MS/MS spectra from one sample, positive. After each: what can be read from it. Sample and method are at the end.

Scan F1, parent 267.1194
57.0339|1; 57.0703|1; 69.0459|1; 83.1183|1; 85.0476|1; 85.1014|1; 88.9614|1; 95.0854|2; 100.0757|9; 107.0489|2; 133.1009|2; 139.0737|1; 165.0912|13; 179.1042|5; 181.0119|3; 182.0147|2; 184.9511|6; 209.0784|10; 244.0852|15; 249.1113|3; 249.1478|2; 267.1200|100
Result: Tentative composition C12H20NaO5+. This ion alone may not settle the call. Retention 3.3 min.

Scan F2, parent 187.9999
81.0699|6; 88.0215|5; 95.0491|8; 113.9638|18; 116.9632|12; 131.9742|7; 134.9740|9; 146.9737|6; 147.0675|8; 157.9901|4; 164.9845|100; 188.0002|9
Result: Reads as inorganic or metal-containing ion. Retention 3.5 min.

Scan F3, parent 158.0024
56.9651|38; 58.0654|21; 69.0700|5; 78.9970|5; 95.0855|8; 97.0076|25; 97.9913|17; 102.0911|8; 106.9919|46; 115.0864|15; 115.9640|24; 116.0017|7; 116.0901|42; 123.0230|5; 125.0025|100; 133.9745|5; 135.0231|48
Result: Likely calcium adduct ion: CaC6H4N3+. Retention 3.5 min.

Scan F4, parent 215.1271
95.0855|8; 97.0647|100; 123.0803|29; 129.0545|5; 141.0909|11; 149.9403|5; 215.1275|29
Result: Ion C11H19O4+, likely [M+H]+ of C11H18O4; structure open. Retention 3.4 min.
Assigned peaks: m/z 215.1275 C11H19O4+ precursor | m/z 141.0909 C8H13O2+ (loss of C3H6O2) | m/z 129.0545 C6H9O3+ (loss of C5H10O) | m/z 123.0803 C8H11O+ (loss of C3H8O3) | m/z 97.0647 C6H9O+ (loss of C5H10O3) | m/z 95.0855 C7H11+ (loss of C4H8O4)

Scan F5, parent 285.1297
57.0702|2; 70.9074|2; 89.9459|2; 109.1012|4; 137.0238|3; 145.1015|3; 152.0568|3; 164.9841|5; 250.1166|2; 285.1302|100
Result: Ion C12H22NaO6+, likely [M+Na]+ of C12H22O6; structure open. This ion alone may not settle the call. Retention 3.3 min.
Assigned peaks: m/z 285.1302 C12H22NaO6+ precursor | m/z 145.1015 C11H13+ (loss of CH9NaO6) | m/z 137.0238 C7H5O3+ (loss of C5H17NaO3) | m/z 109.1012 C8H13+ (loss of C4H9NaO6) | m/z 57.0702 C4H9+

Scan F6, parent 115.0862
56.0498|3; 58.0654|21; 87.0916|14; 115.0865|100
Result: Tentatively 1,3-Dimethyl-2-imidazolidinone, CN1CCN(C)C1=O (C5H10N2O, [M+H]+). Retention 3.4 min.
Assigned peaks: m/z 115.0865 C5H11N2O+ precursor | m/z 87.0916 C4H11N2+ (loss of CO) | m/z 58.0654 C3H8N+ (loss of C2H3NO) | m/z 56.0498 C3H6N+ (loss of C2H5NO)
Candidates for C5H10N2O [M+H]+, with the chance of each: 1,3-Dimethyl-2-imidazolidinone, CN1CCN(C)C1=O, p=0.68 | 1-methylpiperazin-2-one, CN1CCNCC1=O, p=0.07 | other, p=0.25

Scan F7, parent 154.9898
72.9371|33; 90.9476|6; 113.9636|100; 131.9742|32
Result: Reads as inorganic or metal-containing ion. Retention 3.3 min.

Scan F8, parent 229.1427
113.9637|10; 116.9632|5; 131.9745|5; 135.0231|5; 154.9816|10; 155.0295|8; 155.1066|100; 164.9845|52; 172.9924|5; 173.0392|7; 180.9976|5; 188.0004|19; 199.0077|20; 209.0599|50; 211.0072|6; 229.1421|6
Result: Tentative composition C12H21O4+. This ion alone may not settle the call. Much of the strong signal is not assigned to this ion. Retention 3.5 min.

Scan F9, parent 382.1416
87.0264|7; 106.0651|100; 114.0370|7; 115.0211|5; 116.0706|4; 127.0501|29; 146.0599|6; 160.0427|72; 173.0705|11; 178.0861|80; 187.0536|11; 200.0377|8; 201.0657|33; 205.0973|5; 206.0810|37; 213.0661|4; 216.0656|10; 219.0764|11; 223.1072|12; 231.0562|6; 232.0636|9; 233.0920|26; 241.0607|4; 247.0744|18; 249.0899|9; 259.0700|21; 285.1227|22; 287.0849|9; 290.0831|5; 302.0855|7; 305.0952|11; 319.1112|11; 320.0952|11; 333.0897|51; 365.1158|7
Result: Ion C17H24N3O5S+, likely [M+H]+ of C17H23N3O5S; structure open. Class: Carboxylic acids and derivatives. Retention 3.3 min.
Assigned peaks: m/z 365.1158 C17H21N2O5S+ (loss of NH3) | m/z 333.0897 C16H17N2O4S+ (loss of CH7NO) | m/z 320.0952 C16H18NO4S+ (loss of CH6N2O) | m/z 319.1112 C16H19N2O3S+ (loss of CH5NO2) | m/z 305.0952 C15H17N2O3S+ (loss of C2H7NO2) | m/z 287.0849 C15H15N2O2S+ (loss of C2H9NO3) | m/z 285.1227 C16H17N2O3+ (loss of CH7NO2S) | m/z 249.0899 C9H17N2O4S+ (loss of C8H7NO) | m/z 247.0744 C9H15N2O4S+ (loss of C8H9NO) | m/z 233.0920 C12H13N2O3+ (loss of C5H11NO2S) | m/z 232.0636 C9H14NO4S+ (loss of C8H10N2O) | m/z 223.1072 C11H15N2O3+ (loss of C6H9NO2S) | m/z 219.0764 C11H11N2O3+ (loss of C6H13NO2S) | m/z 213.0661 C12H9N2O2+ (loss of C5H15NO3S) | m/z 206.0810 C11H12NO3+ (loss of C6H12N2O2S) | m/z 205.0973 C11H13N2O2+ (loss of C6H11NO3S) | m/z 201.0657 C11H9N2O2+ (loss of C6H15NO3S) | m/z 200.0377 C8H10NO3S+ (loss of C9H14N2O2) | m/z 178.0861 C10H12NO2+ | m/z 173.0705 C10H9N2O+ | m/z 160.0427 C6H10NO2S+ | m/z 146.0599 C9H8NO+ | m/z 127.0501 C5H7N2O2+ | m/z 116.0706 C5H10NO2+ | m/z 115.0211 C5H7OS+ | m/z 114.0370 C5H8NS+ | m/z 106.0651 C7H8N+ | m/z 87.0264 C4H7S+
Candidates for C17H23N3O5S [M+H]+, with the chance of each: COC(=O)C(NC(=O)C(N)c1ccccc1)C1NC(C(=O)O)C(C)(C)S1 (in silico), p=0.14 | other, p=0.86

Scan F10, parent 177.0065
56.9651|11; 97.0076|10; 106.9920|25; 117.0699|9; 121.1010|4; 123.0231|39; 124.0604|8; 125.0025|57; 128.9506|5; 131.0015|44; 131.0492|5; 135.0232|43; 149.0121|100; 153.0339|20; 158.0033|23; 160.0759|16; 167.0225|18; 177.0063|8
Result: Likely calcium adduct ion: CaC5H8NO2Na+. Retention 3.3 min.

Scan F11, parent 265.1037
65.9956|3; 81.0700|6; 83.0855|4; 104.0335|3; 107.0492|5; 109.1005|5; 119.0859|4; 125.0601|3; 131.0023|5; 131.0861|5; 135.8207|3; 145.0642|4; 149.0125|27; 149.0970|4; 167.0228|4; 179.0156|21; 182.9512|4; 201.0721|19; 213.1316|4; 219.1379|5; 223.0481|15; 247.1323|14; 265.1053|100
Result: Ion formula C12H18NaO5+; adduct and structure open. This ion alone may not settle the call. Retention 3.4 min.

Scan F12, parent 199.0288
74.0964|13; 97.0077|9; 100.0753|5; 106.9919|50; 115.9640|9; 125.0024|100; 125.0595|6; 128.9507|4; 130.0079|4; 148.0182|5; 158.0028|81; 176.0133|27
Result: Small ions: 125.0595 C7H9O2+. Retention 3.4 min.

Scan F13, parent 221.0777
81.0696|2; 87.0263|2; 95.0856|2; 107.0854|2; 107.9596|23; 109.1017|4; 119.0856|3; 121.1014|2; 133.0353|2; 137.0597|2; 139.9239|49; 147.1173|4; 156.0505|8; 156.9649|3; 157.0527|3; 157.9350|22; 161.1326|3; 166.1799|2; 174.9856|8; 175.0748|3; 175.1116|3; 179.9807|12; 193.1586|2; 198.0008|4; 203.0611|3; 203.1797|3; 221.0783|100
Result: Tentative composition C10H14NaO4+. A better scan would help confirm this. Much of the strong signal is not assigned to this ion. Retention 3.4 min.

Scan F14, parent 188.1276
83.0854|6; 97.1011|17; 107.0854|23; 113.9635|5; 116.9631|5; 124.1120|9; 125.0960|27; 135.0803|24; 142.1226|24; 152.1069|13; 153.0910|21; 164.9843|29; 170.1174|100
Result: Tentatively 9-amino-9-oxononanoic acid, NC(=O)CCCCCCCC(=O)O (C9H17NO3, [M+H]+). Retention 3.3 min.
Assigned peaks: m/z 170.1174 C9H16NO2+ (loss of H2O) | m/z 153.0910 C9H13O2+ (loss of H2O + NH3) | m/z 152.1069 C9H14NO+ (loss of 2 H2O) | m/z 142.1226 C8H16NO+ (loss of CH2O2) | m/z 135.0803 C9H11O+ (loss of 2 H2O + NH3) | m/z 125.0960 C8H13O+ (loss of CH5NO2) | m/z 124.1120 C8H14N+ (loss of CH2O2 + H2O) | m/z 107.0854 C8H11+ (loss of CH7NO3) | m/z 97.1011 C7H13+ (loss of C2H5NO3) | m/z 83.0854 C6H11+ (loss of C3H7NO3)
Candidates for C9H17NO3 [M+H]+, with the chance of each: 9-amino-9-oxononanoic acid, NC(=O)CCCCCCCC(=O)O, p=0.52 | 8-amino-7-oxononanoic acid, CC(N)C(=O)CCCCCC(=O)O, p=0.07 | 8-amino-2-methyl-8-oxooctanoic acid, CC(CCCCCC(N)=O)C(=O)O, p=0.05 | other, p=0.36

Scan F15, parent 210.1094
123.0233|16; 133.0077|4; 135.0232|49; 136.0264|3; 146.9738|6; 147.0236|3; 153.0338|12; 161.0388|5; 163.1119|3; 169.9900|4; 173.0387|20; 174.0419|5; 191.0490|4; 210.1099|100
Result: Ion formula C9H17NNaO3+; adduct and structure open. This ion alone may not settle the call. Retention 3.3 min.

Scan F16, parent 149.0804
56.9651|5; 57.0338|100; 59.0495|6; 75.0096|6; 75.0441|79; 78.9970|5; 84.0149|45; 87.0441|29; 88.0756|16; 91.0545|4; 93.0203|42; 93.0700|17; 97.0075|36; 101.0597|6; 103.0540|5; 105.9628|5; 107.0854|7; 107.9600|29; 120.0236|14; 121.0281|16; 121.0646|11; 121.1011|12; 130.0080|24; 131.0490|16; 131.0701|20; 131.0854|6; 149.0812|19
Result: Ion formula C6H13O4+; adduct and structure open. Retention 3.4 min.

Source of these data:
Organism: Loxodonta africana
Acquired on: Q Exactive
This injection: extract: 50% methanol; material: feces; method: LC-MS/MS, Q Exactive, DDA
Data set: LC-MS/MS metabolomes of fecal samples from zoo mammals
Tags: Feces
MassIVE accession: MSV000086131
